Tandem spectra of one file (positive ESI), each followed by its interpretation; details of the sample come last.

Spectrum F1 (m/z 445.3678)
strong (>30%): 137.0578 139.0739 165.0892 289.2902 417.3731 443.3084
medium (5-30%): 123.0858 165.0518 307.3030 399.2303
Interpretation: Precursor loses CO to 417.3731. Formula: undetermined. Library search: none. RT = 12.4 min

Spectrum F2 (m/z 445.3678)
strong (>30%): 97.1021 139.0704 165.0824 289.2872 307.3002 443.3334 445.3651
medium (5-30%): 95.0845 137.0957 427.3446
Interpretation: Fragments with one fitting formula: 137.0957 C9H13O+. Formula: undetermined. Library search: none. RT = 12.5 min

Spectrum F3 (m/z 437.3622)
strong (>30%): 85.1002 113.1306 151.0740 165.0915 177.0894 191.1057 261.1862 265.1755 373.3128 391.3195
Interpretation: Ion formula probably C27H49O4+. This scan alone may not settle the call. RT = 12.5 min

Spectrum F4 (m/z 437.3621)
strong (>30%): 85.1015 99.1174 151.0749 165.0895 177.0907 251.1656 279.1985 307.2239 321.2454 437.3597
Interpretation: Ion formula probably C27H49O4+. This scan alone may not settle the call. RT = 12.5 min

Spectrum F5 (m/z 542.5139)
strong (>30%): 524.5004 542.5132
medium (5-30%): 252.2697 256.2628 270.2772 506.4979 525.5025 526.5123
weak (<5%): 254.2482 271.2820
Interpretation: The ion is C33H68NO4+. This scan alone may not settle the call. RT = 12.5 min

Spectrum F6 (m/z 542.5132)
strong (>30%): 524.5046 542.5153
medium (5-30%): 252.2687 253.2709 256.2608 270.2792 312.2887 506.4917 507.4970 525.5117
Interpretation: The ion is C33H68NO4+. RT = 12.5 min

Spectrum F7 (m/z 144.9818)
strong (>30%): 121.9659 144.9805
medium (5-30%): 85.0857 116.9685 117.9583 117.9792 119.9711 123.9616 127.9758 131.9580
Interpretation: Likely inorganic or metal-containing ion. RT = 12.6 min

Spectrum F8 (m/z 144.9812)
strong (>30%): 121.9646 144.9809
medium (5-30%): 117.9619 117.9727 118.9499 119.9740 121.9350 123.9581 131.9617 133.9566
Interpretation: Likely inorganic or metal-containing ion. RT = 12.6 min

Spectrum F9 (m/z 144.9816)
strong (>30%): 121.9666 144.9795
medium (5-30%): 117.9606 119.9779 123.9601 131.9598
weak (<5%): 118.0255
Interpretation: Likely inorganic or metal-containing ion. RT = 12.6 min

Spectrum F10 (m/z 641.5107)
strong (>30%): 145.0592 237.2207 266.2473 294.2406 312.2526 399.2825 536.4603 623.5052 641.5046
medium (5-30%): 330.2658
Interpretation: The ion is C36H69N2O7+. This scan alone may not settle the call. RT = 12.6 min

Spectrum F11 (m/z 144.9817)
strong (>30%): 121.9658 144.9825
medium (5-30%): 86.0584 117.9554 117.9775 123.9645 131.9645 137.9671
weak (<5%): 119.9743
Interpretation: Likely inorganic or metal-containing ion. RT = 12.6 min

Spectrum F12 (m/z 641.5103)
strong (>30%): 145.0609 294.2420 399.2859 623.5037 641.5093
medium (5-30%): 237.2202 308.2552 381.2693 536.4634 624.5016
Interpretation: C36H69N2O7+; most likely C36H68N2O7 as [M+H]+. No structure assigned. RT = 12.6 min

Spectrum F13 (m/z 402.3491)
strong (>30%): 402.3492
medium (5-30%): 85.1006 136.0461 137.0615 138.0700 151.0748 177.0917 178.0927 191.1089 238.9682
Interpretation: Fragments with one fitting formula: 85.1006 C6H13+. Formula: undetermined. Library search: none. RT = 12.6 min

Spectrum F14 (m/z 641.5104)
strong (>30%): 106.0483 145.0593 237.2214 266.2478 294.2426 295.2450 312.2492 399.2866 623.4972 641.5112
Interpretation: The ion is C36H69N2O7+. This scan alone may not settle the call. RT = 12.6 min

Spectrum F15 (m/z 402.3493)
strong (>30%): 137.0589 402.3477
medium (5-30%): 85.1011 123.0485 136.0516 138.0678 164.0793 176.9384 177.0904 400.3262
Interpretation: Fragments with one fitting formula: 85.1011 C6H13+. Ranked ion formulas (unconfirmed): C23H49NO2P+ (45% of fragment height). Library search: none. RT = 12.6 min

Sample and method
Species: Mus musculus
Acquired on: Bruker impact HD (Q-TOF)
Time: embryonic day 17.5
Material: feces
Title: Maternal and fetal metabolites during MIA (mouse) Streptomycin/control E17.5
